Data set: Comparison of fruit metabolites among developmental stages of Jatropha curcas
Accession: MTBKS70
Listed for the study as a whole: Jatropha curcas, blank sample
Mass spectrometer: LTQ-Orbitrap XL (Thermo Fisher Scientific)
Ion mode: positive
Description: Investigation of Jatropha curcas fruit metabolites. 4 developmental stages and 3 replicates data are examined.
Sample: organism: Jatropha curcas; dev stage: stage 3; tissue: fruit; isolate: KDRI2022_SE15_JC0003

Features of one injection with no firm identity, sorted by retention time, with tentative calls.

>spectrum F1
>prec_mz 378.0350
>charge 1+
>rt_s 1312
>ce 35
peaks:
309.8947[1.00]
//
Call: Reads as inorganic or metal-containing ion. A better scan would help confirm this.

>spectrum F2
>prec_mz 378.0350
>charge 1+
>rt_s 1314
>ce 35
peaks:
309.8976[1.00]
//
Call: Reads as inorganic or metal-containing ion. A better scan would help confirm this.

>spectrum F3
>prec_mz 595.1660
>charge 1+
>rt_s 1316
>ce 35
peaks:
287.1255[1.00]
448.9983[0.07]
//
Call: Best ion formula, uncertain: C27H31O15+. A better scan would help confirm this.

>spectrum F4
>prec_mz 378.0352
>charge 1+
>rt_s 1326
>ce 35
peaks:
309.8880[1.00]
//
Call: Reads as inorganic or metal-containing ion. A better scan would help confirm this.

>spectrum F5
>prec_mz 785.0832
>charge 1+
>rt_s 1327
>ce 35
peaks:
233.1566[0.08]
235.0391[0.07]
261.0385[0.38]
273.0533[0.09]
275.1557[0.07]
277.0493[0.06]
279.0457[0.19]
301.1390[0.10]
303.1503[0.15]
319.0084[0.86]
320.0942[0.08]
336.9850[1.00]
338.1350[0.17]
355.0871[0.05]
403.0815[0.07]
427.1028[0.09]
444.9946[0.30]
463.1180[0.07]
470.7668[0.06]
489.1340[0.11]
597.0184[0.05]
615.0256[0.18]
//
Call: Best ion formula, uncertain: C34H25O22+.

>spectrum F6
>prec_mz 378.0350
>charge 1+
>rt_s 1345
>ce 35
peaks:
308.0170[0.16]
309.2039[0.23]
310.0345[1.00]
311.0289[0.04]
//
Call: Reads as inorganic or metal-containing ion. A better scan would help confirm this.

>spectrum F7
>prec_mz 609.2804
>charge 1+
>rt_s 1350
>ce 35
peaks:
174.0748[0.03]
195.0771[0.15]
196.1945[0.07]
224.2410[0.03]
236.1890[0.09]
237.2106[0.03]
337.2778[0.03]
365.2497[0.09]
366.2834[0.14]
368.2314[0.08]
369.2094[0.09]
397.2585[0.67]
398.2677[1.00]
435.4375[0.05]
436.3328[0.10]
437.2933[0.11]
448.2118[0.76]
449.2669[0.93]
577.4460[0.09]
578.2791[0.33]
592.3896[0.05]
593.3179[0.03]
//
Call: Tentatively Reserpine, COC(=O)C1C2CC3c4[nH]c5cc(OC)ccc5c4CCN3CC2CC(OC(=O)c2cc(OC)c(OC)c(OC)c2)C1OC (C33H40N2O9, [M+H]+). A better scan would help confirm this.
Chance of each structure for C33H40N2O9 [M+H]+: 0.58 Reserpine, COC(=O)C1C2CC3c4[nH]c5cc(OC)ccc5c4CCN3CC2CC(OC(=O)c2cc(OC)c(OC)c(OC)c2)C1OC; 0.15 Methoserpidine, COC(=O)C1C2CC3c4[nH]c5ccc(OC)cc5c4CCN3CC2CC(OC(=O)c2cc(OC)c(OC)c(OC)c2)C1OC; 0.27 other

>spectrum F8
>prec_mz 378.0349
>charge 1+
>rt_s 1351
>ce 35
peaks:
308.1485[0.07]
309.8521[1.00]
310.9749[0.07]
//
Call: Reads as inorganic or metal-containing ion. A better scan would help confirm this.
